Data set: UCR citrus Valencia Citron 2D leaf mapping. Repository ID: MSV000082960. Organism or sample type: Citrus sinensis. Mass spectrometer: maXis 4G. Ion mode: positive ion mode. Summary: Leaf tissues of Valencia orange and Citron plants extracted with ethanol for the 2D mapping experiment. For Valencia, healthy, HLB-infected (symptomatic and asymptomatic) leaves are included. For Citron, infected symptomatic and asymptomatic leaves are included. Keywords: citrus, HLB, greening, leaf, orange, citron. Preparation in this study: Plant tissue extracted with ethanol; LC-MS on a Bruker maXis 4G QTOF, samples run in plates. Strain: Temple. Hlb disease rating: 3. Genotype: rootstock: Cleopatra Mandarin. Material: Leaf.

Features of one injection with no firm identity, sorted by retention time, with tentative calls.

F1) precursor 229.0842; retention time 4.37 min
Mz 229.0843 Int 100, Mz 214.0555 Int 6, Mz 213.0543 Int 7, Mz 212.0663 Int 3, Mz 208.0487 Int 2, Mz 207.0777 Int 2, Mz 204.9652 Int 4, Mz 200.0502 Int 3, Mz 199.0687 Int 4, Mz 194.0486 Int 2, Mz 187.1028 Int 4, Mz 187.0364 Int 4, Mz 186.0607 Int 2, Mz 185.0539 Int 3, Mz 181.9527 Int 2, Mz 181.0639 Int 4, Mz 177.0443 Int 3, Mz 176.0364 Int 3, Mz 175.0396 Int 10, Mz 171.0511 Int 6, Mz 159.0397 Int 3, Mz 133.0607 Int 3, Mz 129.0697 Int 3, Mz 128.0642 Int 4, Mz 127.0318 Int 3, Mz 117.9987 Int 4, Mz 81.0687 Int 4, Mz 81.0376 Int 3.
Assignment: The ion is C14H13O3+. This scan alone may not settle the call.

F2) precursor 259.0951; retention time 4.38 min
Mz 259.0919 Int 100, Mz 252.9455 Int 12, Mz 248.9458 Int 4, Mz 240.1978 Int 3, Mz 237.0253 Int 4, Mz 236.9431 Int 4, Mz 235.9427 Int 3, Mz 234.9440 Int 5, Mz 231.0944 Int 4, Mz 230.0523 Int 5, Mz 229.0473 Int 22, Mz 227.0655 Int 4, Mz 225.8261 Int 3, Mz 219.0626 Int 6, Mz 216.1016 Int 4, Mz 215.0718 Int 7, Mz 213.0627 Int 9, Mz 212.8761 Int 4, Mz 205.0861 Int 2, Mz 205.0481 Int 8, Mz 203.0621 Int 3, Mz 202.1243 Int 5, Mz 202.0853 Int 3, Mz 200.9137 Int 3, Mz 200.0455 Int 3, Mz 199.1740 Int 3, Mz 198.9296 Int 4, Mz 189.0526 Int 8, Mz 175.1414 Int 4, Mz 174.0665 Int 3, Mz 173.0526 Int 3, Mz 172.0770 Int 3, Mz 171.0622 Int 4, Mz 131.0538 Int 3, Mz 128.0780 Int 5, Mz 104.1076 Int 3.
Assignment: The ion is C15H15O4+. This scan alone may not settle the call.

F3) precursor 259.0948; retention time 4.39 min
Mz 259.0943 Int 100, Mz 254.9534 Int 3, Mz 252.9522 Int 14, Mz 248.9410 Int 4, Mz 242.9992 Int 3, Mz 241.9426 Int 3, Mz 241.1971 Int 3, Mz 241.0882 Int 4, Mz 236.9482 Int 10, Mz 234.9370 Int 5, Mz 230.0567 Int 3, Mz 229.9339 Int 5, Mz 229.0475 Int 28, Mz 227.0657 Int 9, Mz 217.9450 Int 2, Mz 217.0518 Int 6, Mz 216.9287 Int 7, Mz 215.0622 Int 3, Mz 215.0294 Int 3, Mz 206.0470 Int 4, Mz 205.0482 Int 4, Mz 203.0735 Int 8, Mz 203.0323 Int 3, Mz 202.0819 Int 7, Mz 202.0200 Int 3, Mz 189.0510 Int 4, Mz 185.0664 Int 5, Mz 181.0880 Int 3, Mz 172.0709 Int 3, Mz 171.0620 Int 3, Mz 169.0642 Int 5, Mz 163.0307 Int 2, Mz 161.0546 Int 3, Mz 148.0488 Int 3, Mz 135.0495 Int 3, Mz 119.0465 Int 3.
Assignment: The ion is C15H15O4+. This scan alone may not settle the call.

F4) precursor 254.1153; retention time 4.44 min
Mz 254.1159 Int 78 <C16H16NO2+ (precursor)>, Mz 249.0497 Int 5, Mz 236.1730 Int 4, Mz 234.9444 Int 9, Mz 225.1276 Int 7, Mz 224.1004 Int 6, Mz 219.1856 Int 5, Mz 212.9611 Int 8, Mz 211.1064 Int 4, Mz 208.9250 Int 5, Mz 205.0366 Int 5, Mz 203.1142 Int 5, Mz 200.9439 Int 6, Mz 181.9974 Int 4, Mz 152.9429 Int 6, Mz 106.0339 Int 12, Mz 105.0325 Int 100 <C7H5O+>, Mz 105.0061 Int 4, Mz 77.0410 Int 6.
Assignment: Ion formula probably C16H16NO2+. This scan alone may not settle the call.

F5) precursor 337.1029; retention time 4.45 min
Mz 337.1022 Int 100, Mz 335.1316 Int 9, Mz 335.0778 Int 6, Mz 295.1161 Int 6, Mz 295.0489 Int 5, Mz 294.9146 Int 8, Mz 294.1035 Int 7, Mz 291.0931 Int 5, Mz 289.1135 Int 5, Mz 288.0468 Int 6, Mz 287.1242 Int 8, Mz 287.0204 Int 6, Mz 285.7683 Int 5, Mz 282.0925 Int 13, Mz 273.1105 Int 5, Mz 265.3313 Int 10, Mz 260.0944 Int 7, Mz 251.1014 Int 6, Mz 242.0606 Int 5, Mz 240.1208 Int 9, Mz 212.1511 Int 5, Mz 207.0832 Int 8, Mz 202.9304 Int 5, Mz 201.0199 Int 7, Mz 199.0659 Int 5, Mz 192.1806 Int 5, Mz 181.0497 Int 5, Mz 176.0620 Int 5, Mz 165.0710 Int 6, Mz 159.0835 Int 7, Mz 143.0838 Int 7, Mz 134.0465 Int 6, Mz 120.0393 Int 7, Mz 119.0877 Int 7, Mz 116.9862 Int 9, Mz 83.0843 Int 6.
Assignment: Ion formula probably C18H18NaO5+. Another ion of the same compound would help confirm this.

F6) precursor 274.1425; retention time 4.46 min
Mz 274.1429 Int 13 <C16H20NO3+ (precursor)>, Mz 272.0875 Int 23, Mz 257.1344 Int 22, Mz 257.0689 Int 5, Mz 256.1313 Int 100 <C16H18NO2+ (loss of H2O)>, Mz 252.9647 Int 6, Mz 241.1018 Int 4, Mz 238.1831 Int 4, Mz 234.9447 Int 4, Mz 229.0783 Int 7, Mz 227.0909 Int 4, Mz 226.0821 Int 19, Mz 224.1060 Int 16 <C15H14NO+ (loss of CH6O2)>, Mz 221.0404 Int 5, Mz 202.0862 Int 15 <C12H12NO2+ (loss of C4H8O)>, Mz 199.0589 Int 4, Mz 187.0408 Int 4, Mz 183.0654 Int 7, Mz 172.0759 Int 6.
Assignment: Ion C16H20NO3+, likely [M+H]+ of C16H19NO3; structure open. This scan alone may not settle the call.

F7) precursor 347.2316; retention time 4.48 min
Mz 347.2329 Int 13 <C20H31N2O3+ (precursor)>, Mz 345.1985 Int 5, Mz 309.9026 Int 6, Mz 303.1778 Int 8, Mz 302.1728 Int 40 <C18H24NO3+ (loss of C2H7N)>, Mz 286.1673 Int 6, Mz 284.1626 Int 20 <C18H22NO2+ (loss of C2H9NO)>, Mz 262.1156 Int 6, Mz 259.1978 Int 6 <C13H27N2O3+ (loss of C7H4)>, Mz 257.1783 Int 9, Mz 256.1733 Int 5, Mz 251.0967 Int 7, Mz 248.9313 Int 7, Mz 245.1661 Int 6, Mz 244.1268 Int 7, Mz 244.0857 Int 6, Mz 242.1408 Int 7, Mz 242.1142 Int 14, Mz 240.1178 Int 7, Mz 233.0794 Int 7, Mz 230.1080 Int 9, Mz 224.1509 Int 5, Mz 215.1232 Int 24, Mz 214.1203 Int 100 <C14H16NO+>, Mz 214.0577 Int 6, Mz 210.1198 Int 5, Mz 207.0445 Int 5, Mz 192.1392 Int 6, Mz 181.0862 Int 13, Mz 165.0673 Int 6 <C13H9+>, Mz 156.0792 Int 5 <C11H10N+>, Mz 144.0803 Int 7 <C10H10N+>, Mz 142.0667 Int 21, Mz 128.9951 Int 6, Mz 118.0609 Int 5, Mz 105.0628 Int 5.
Assignment: Ion formula probably C20H31N2O3+. This scan alone may not settle the call.

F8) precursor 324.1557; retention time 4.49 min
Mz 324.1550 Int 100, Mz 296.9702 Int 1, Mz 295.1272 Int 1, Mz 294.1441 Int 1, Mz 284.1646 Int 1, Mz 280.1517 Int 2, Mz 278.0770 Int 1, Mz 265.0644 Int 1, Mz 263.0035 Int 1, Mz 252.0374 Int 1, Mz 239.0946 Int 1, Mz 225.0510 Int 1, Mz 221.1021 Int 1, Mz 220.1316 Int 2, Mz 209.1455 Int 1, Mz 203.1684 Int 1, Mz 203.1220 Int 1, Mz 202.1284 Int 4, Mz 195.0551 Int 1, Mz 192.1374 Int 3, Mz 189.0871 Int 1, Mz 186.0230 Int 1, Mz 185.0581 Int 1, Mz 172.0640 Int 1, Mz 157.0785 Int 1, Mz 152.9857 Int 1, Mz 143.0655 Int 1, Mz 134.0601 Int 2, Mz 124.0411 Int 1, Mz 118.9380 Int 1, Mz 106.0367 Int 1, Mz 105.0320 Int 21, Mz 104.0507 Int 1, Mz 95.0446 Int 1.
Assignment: Ranked ion formulas (unconfirmed): C15H22N3O5+, score 0.16.

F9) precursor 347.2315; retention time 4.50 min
Mz 345.1326 Int 5, Mz 332.0861 Int 5, Mz 304.1772 Int 5, Mz 303.1744 Int 8, Mz 302.1722 Int 34 <C18H24NO3+ (loss of C2H7N)>, Mz 302.1296 Int 5, Mz 301.8716 Int 6, Mz 295.9094 Int 5, Mz 293.0896 Int 5, Mz 285.1586 Int 7 <C17H21N2O2+ (loss of C3H10O)>, Mz 284.1599 Int 31 <C18H22NO2+ (loss of C2H9NO)>, Mz 268.0323 Int 6, Mz 266.1570 Int 4, Mz 256.1620 Int 7, Mz 244.1403 Int 9, Mz 240.1384 Int 7, Mz 230.1160 Int 10 <C14H16NO2+>, Mz 227.1260 Int 10, Mz 216.1273 Int 7, Mz 215.1248 Int 21, Mz 214.1200 Int 100 <C14H16NO+>, Mz 213.1572 Int 7 <C11H21N2O2+>, Mz 213.1180 Int 4, Mz 212.1067 Int 16, Mz 196.1131 Int 30, Mz 194.0921 Int 8, Mz 188.9538 Int 5, Mz 184.1090 Int 14 <C13H14N+>, Mz 181.0871 Int 13, Mz 179.0706 Int 6, Mz 173.1136 Int 5, Mz 170.0947 Int 8 <C12H12N+>, Mz 143.0718 Int 7, Mz 142.0405 Int 6, Mz 128.0302 Int 7, Mz 109.1011 Int 4 <C8H13+>.
Assignment: Ion formula probably C20H31N2O3+. This scan alone may not settle the call.

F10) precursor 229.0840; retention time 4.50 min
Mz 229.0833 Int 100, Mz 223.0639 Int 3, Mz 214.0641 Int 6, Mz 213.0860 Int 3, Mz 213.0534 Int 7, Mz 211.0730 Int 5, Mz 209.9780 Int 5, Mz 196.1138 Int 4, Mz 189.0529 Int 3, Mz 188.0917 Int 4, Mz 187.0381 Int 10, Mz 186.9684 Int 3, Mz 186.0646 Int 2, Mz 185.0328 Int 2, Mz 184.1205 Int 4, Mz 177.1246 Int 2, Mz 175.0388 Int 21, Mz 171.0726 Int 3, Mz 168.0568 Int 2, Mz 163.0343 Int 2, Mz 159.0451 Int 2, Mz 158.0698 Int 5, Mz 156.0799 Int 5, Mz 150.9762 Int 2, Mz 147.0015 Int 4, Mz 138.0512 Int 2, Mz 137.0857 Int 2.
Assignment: The ion is C14H13O3+. This scan alone may not settle the call.

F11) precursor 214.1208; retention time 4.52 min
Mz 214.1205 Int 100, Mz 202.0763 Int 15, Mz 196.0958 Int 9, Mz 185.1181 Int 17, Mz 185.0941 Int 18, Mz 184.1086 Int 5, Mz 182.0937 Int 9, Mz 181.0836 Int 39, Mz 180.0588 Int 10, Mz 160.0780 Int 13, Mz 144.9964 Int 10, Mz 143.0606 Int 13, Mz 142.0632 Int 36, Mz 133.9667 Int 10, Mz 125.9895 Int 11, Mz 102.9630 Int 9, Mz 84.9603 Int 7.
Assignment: Losses from the precursor: CH2O to 184.1086, CH4O to 182.0937.

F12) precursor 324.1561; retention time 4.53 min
Mz 324.1551 Int 100 <C20H22NO3+ (precursor)>, Mz 308.3274 Int 2, Mz 307.1431 Int 2, Mz 306.1051 Int 2, Mz 306.0811 Int 3, Mz 302.0846 Int 3, Mz 294.0979 Int 3, Mz 293.1091 Int 2, Mz 291.1958 Int 2, Mz 285.0991 Int 3, Mz 283.0992 Int 2, Mz 281.0842 Int 3, Mz 263.8866 Int 2, Mz 252.1135 Int 2, Mz 238.0320 Int 2, Mz 229.0319 Int 2, Mz 228.9808 Int 2, Mz 211.0778 Int 2, Mz 204.1077 Int 6, Mz 203.1164 Int 4, Mz 202.1164 Int 10, Mz 201.0371 Int 2, Mz 189.0930 Int 3, Mz 187.0827 Int 2, Mz 185.0932 Int 3 <C13H13O+>, Mz 181.0853 Int 2 <C10H13O3+>, Mz 160.0726 Int 2, Mz 149.0592 Int 2 <C9H9O2+>, Mz 134.9964 Int 2, Mz 133.1018 Int 2, Mz 130.0729 Int 2, Mz 119.0212 Int 4, Mz 105.0320 Int 43 <C7H5O+>, Mz 104.9993 Int 4, Mz 95.0452 Int 2, Mz 81.0696 Int 2 <C6H9+>.
Assignment: Ion formula probably C20H22NO3+. This scan alone may not settle the call.

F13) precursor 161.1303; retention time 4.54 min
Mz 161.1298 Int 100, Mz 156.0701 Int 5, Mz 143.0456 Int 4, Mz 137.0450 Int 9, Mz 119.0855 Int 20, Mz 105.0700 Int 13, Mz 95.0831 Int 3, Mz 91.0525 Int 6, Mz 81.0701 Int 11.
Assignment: The ion at 81.0701 would be the monomer if this is a proton-bound dimer. Small ions: 81.0701 C6H9+.

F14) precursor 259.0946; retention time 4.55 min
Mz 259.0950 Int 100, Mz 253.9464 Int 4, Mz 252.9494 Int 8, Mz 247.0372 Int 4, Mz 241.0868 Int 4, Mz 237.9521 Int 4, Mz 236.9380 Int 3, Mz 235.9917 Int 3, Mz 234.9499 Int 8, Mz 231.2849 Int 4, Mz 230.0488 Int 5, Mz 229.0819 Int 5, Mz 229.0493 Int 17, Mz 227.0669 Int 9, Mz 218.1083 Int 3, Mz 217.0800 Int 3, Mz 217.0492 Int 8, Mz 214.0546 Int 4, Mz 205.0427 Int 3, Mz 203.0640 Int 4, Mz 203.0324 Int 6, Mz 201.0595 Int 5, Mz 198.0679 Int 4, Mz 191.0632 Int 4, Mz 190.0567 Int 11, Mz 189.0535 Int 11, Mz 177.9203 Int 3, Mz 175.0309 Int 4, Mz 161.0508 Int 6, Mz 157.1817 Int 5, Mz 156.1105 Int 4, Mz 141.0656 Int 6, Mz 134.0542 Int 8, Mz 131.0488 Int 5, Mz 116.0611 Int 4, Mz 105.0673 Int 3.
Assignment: The ion is C15H15O4+. This scan alone may not settle the call.

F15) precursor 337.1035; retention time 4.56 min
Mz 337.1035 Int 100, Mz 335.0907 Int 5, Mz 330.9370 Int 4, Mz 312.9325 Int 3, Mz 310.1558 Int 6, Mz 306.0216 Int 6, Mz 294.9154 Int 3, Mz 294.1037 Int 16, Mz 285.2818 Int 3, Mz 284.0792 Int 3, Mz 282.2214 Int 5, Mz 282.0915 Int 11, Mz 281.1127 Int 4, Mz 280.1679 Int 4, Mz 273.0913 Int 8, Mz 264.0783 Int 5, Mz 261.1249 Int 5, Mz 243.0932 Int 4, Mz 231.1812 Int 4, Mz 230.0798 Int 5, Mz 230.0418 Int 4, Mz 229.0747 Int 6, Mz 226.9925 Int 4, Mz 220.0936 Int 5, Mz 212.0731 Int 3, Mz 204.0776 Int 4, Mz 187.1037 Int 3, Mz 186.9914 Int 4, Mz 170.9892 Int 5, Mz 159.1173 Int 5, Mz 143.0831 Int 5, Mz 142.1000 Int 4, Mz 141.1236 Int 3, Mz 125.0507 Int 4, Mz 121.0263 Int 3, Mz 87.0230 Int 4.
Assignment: Ion formula probably C18H18NaO5+. Another ion of the same compound would help confirm this.
